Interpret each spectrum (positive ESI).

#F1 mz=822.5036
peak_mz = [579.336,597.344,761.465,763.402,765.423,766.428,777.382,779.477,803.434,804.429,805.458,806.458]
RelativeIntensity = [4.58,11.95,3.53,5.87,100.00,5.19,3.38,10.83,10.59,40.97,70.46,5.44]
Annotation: Tentative composition C37H76NO18+. This scan alone may not settle the call. Much of the strong signal is not assigned to this ion. RT 327 s.

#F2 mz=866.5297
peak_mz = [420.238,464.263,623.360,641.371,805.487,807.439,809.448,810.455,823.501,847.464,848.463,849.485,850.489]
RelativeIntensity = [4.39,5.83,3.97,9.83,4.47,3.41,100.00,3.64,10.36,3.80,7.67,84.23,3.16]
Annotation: Tentative composition C39H80NO19+. This scan alone may not settle the call. Much of the strong signal is not assigned to this ion. RT 330 s.

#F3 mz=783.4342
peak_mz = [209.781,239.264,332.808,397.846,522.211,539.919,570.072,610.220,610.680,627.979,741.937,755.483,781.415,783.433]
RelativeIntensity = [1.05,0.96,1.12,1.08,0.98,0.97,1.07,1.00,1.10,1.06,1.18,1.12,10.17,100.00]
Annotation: Ion formula C35H68NaO17+; adduct and structure open. Another ion of the same compound would help confirm this. RT 331 s.

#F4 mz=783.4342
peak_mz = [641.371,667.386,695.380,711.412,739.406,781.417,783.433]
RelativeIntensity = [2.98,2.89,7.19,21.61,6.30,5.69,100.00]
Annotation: Likely formula C35H68O17 ([M+Na]+, ion C35H68NaO17+). Another ion of the same compound would help confirm this. Confidence 0.74. RT 332 s.

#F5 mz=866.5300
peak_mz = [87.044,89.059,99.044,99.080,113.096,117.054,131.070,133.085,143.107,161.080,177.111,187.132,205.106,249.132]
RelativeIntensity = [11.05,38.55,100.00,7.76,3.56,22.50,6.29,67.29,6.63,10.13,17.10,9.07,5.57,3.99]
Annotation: Likely formula C39H76O19 ([M+NH4]+, ion C39H80NO19+). Confidence 0.81. RT 337 s.
Peaks: 87.044: C4H7O2+ | 89.059: C4H9O2+ | 99.044: C5H7O2+ | 99.080: C6H11O+ | 117.054: C5H9O3+ | 131.070: C6H11O3+ | 143.107: C8H15O2+ | 161.080: C7H13O4+ | 177.111: C8H17O4+ | 187.132: C10H19O3+ | 205.106: C9H17O5+

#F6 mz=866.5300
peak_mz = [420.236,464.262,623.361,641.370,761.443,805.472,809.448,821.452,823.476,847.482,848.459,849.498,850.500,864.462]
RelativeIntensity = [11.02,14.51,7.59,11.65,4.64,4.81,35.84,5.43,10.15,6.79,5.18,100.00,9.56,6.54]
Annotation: Tentative composition C39H80NO19+. This scan alone may not settle the call. RT 338 s.

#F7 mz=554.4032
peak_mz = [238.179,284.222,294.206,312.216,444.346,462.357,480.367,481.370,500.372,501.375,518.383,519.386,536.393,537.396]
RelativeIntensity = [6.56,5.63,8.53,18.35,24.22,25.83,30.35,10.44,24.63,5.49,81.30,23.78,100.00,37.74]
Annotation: Likely formula C31H55NO7 ([M+H]+, ion C31H56NO7+). Confidence 0.73. RT 343 s.
Peaks: 238.179: C14H24NO2+ | 284.222: C16H30NO3+ | 294.206: C17H28NO3+ | 312.216: C17H30NO4+ | 444.346: C28H46NO3+ | 462.357: C28H48NO4+ (loss of C3H8O3) | 480.367: C28H50NO5+ (loss of C3H6O2) | 500.372: C31H50NO4+ (loss of 3 H2O) | 518.383: C31H52NO5+ (loss of 2 H2O) | 536.393: C31H54NO6+ (loss of H2O)

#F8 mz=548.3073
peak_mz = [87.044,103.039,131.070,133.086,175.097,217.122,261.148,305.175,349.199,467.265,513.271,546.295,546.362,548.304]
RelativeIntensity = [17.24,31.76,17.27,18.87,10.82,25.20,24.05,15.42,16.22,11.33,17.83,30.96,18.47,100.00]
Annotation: Ion formula C26H46NO11+; adduct and structure open. This scan alone may not settle the call. Confidence 0.94. RT 348 s.
Peaks: 87.044: C4H7O2+ | 103.039: C4H7O3+ | 131.070: C6H11O3+ | 175.097: C8H15O4+ | 217.122: C14H17O2+ | 261.148: C16H21O3+ | 467.265: C25H39O8+ (loss of CH7NO3) | 513.271: C26H41O10+ (loss of H2O + NH3) | 548.304: C26H46NO11+ precursor

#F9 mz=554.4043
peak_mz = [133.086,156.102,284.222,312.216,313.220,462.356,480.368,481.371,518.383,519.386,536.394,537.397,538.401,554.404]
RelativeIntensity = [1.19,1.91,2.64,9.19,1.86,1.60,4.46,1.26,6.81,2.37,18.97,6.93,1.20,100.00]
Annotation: Likely formula C31H55NO7 ([M+H]+, ion C31H56NO7+). Confidence 0.74. RT 350 s.
Peaks: 156.102: C8H14NO2+ | 284.222: C16H30NO3+ | 312.216: C17H30NO4+ | 462.356: C28H48NO4+ (loss of C3H8O3) | 480.368: C28H50NO5+ (loss of C3H6O2) | 518.383: C31H52NO5+ (loss of 2 H2O) | 536.394: C31H54NO6+ (loss of H2O) | 554.404: C31H56NO7+ precursor

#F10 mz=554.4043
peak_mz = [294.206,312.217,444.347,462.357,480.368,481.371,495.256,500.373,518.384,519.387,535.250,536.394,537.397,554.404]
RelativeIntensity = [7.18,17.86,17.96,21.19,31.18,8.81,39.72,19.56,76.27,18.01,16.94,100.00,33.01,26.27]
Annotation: Likely formula C31H55NO7 ([M+H]+, ion C31H56NO7+). Confidence 0.72. RT 350 s.
Peaks: 294.206: C17H28NO3+ | 312.217: C17H30NO4+ | 444.347: C28H46NO3+ | 462.357: C28H48NO4+ (loss of C3H8O3) | 480.368: C28H50NO5+ (loss of C3H6O2) | 500.373: C31H50NO4+ (loss of 3 H2O) | 518.384: C31H52NO5+ (loss of 2 H2O) | 536.394: C31H54NO6+ (loss of H2O) | 554.404: C31H56NO7+ precursor

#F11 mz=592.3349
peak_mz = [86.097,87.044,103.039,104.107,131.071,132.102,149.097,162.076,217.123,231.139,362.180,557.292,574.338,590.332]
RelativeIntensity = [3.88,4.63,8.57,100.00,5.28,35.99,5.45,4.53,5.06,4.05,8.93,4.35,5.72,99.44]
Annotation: Ion formula C28H50NO12+; adduct and structure open. This scan alone may not settle the call. Confidence 0.91. RT 351 s.
Peaks: 87.044: C4H7O2+ | 103.039: C4H7O3+ | 131.071: C6H11O3+ | 149.097: C10H13O+ | 162.076: C6H12NO4+ | 217.123: C14H17O2+ | 362.180: C16H28NO8+

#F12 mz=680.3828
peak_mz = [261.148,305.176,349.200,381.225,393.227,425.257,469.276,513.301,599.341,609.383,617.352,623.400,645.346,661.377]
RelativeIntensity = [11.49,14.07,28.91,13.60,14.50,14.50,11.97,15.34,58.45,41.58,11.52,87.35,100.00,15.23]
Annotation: Likely formula C32H54O14 ([M+NH4]+, ion C32H58NO14+). This scan alone may not settle the call. Confidence 0.92. RT 359 s.
Peaks: 261.148: C16H21O3+ | 305.176: C18H25O4+ | 349.200: C20H29O5+ | 381.225: C21H33O6+ | 599.341: C31H51O11+ (loss of CH7NO3) | 609.383: C30H57O12+ (loss of C2HNO2) | 617.352: C31H53O12+ (loss of CH5NO2) | 645.346: C32H53O13+ (loss of H2O + NH3)

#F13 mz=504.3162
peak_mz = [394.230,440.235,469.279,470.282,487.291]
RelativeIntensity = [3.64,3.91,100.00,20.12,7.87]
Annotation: Likely formula C25H42O9 ([M+NH4]+, ion C25H46NO9+). Confidence 0.86. RT 362 s.
Peaks: 469.279: C25H41O8+ (loss of H2O + NH3) | 487.291: C25H43O9+ (loss of NH3)

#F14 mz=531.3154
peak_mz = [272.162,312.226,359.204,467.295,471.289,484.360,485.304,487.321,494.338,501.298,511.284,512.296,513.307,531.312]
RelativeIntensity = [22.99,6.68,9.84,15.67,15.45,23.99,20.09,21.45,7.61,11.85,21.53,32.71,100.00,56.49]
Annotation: Tentative composition C27H47O10+. Another ion of the same compound would help confirm this. Confidence 0.79. RT 366 s.
Peaks: 512.296: C27H44O9+• | 513.307: C27H45O9+ (loss of H2O) | 531.312: C27H47O10+ precursor

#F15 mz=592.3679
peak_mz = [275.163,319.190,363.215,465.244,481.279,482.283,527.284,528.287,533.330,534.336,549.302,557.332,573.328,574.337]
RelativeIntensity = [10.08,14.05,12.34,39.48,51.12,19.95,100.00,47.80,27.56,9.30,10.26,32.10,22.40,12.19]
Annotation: Tentative composition C29H54NO11+. This scan alone may not settle the call. Much of the strong signal is not assigned to this ion. RT 369 s.

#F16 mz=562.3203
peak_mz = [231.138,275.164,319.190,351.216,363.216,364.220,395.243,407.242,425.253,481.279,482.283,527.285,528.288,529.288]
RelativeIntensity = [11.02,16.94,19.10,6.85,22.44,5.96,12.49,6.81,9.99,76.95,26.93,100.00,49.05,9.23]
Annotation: Likely formula C27H44O11 ([M+NH4]+, ion C27H48NO11+). This scan alone may not settle the call. Confidence 0.82. RT 372 s.
Peaks: 231.138: C15H19O2+ | 275.164: C17H23O3+ | 351.216: C20H31O5+ | 395.243: C22H35O6+ | 425.253: C23H37O7+ | 481.279: C26H41O8+ (loss of CH7NO3) | 527.285: C27H43O10+ (loss of H2O + NH3)

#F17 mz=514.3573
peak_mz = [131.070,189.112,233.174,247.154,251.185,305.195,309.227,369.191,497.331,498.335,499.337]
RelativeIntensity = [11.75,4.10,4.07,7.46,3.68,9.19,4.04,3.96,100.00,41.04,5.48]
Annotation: Likely formula C24H48O10 ([M+NH4]+, ion C24H52NO10+). Class: Organooxygen compounds. This scan alone may not settle the call. Confidence 0.90. RT 374 s.
Structure candidates for C24H48O10 [M+NH4]+, most likely first: CC(O)COC(C)COC(C)COC(C)COC(C)COC(C)COC(C)COC(C)C(=O)O (in silico), p=0.11 | CC(O)COC(C)COC(C)COC(C)COC(C)COC(C)COC(C)COCCC(=O)O, p=0.09 | CC(O)COC(C)COC(C)COC(C)C(=O)OC(C)COC(C)COC(C)COC(C)CO, p=0.04 | not listed, p=0.76
Peaks: 131.070: C6H11O3+ | 189.112: C9H17O4+ | 233.174: C12H25O4+ | 247.154: C12H23O5+ | 309.227: C15H33O6+ | 497.331: C24H49O10+ (loss of NH3)

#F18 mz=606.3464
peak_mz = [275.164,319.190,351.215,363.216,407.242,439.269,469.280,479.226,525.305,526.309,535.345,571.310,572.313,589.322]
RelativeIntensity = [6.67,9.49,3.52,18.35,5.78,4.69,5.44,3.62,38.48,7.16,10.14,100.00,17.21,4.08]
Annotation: Likely formula C29H48O12 ([M+NH4]+, ion C29H52NO12+). This scan alone may not settle the call. Confidence 0.88. RT 375 s.
Peaks: 275.164: C17H23O3+ | 319.190: C19H27O4+ | 439.269: C24H39O7+ | 469.280: C25H41O8+ | 525.305: C28H45O9+ (loss of CH7NO3) | 535.345: C27H51O10+ (loss of C2HNO2) | 571.310: C29H47O11+ (loss of H2O + NH3) | 589.322: C29H49O12+ (loss of NH3)

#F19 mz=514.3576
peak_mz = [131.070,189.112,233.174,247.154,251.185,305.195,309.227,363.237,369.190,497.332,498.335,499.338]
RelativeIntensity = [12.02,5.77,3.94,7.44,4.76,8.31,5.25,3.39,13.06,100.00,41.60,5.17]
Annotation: Likely formula C24H48O10 ([M+NH4]+, ion C24H52NO10+). This scan alone may not settle the call. Confidence 0.92. RT 381 s.
Structure candidates for C24H48O10 [M+NH4]+, most likely first: CC(O)COC(C)COC(C)COC(C)COC(C)COC(C)COC(C)COC(C)C(=O)O (in silico), p=0.11 | CC(O)COC(C)COC(C)COC(C)COC(C)COC(C)COC(C)COCCC(=O)O, p=0.09 | CC(O)COC(C)COC(C)COC(C)C(=O)OC(C)COC(C)COC(C)COC(C)CO, p=0.04 | not listed, p=0.76
Peaks: 131.070: C6H11O3+ | 189.112: C9H17O4+ | 247.154: C12H23O5+ | 251.185: C12H27O5+ | 309.227: C15H33O6+ | 497.332: C24H49O10+ (loss of NH3)

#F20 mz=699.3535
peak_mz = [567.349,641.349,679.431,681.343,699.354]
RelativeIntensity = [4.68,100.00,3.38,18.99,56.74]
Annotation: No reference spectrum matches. Formula candidates: C30H55N2O16+ 0.32. Precursor loses H2O to 681.343. RT 382 s.

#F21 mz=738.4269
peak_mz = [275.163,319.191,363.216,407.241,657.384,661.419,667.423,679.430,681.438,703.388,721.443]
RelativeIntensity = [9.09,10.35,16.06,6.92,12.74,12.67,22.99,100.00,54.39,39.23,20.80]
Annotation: Ion formula C35H64NO15+; adduct and structure open. This scan alone may not settle the call. RT 384 s.

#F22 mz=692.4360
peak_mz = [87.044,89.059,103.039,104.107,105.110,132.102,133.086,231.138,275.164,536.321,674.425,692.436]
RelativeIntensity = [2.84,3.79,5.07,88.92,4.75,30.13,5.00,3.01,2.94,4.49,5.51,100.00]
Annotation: Tentative composition C38H62NO10+. This scan alone may not settle the call. Confidence 0.70. RT 385 s.
Peaks: 103.039: C4H7O3+ | 104.107: C5H14NO+ | 132.102: C6H14NO2+ | 536.321: C29H46NO8+ | 674.425: C38H60NO9+ (loss of H2O) | 692.436: C38H62NO10+ precursor

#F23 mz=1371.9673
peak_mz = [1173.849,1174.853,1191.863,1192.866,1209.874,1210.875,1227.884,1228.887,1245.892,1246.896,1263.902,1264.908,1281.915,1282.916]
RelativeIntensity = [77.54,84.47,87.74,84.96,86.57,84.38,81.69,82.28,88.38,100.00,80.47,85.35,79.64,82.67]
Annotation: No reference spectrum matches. No formula scored well. RT 385 s.

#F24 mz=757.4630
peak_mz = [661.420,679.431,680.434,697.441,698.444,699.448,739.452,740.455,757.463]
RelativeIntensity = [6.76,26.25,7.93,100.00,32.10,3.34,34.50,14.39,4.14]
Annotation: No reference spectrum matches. No formula scored well. Precursor loses H2O to 739.452, C2H4O2 to 697.441. RT 387 s.

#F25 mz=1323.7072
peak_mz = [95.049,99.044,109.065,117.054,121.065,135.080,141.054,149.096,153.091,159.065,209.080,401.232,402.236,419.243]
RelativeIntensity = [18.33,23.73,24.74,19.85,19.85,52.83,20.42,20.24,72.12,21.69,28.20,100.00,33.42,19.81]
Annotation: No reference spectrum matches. No formula scored well. Low-mass fragments fit 149.096 C10H13O+, 141.054 C7H9O3+, 135.080 C9H11O+, 121.065 C8H9O+, 117.054 C5H9O3+, 109.065 C7H9O+, 95.049 C6H7O+. RT 391 s.

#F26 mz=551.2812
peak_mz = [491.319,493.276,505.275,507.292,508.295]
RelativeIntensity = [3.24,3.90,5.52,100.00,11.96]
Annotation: Likely formula C27H44O10 ([M+Na]+, ion C27H44NaO10+). Confidence 0.73. RT 400 s.
Peaks: 505.275: C26H42NaO8+ (loss of CH2O2) | 507.292: C26H44NaO8+ (loss of CO2)

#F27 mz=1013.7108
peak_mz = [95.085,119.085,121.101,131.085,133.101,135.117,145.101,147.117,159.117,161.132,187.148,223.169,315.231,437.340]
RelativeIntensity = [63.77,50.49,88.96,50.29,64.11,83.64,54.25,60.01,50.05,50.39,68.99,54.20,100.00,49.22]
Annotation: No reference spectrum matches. No formula scored well. Low-mass fragments fit 161.132 C12H17+, 159.117 C12H15+, 147.117 C11H15+, 145.101 C11H13+, 135.117 C10H15+, 131.085 C10H11+, 121.101 C9H13+, 119.085 C9H11+, 95.085 C7H11+. RT 401 s.

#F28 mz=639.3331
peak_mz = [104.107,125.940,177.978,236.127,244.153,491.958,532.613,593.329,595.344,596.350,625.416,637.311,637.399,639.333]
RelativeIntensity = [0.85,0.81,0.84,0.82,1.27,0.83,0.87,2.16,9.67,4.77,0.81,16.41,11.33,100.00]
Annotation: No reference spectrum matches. No formula scored well. Precursor loses CO2 to 595.344. Low-mass fragments fit 104.107 C5H14NO+. RT 404 s.

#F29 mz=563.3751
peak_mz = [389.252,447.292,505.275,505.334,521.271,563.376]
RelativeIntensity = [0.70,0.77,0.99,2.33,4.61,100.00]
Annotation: Ion formula C27H56NaO10+; adduct and structure open. Another ion of the same compound would help confirm this. RT 405 s.

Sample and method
Organism: Ostreopsis
MS platform: LTQ Orbitrap Elite
Preparation in this study: Culture supernatant extracted by solid phase extraction on PPL at pH 2 or pH 8, eluted with methanol; LC-MS/MS on LTQ Orbitrap Elite, HCD 25 fragmentation in some runs.
Extract: PPL solid phase extraction at pH 8
Method: HCD 25 fragmentation
Material: culture supernatant
Dataset: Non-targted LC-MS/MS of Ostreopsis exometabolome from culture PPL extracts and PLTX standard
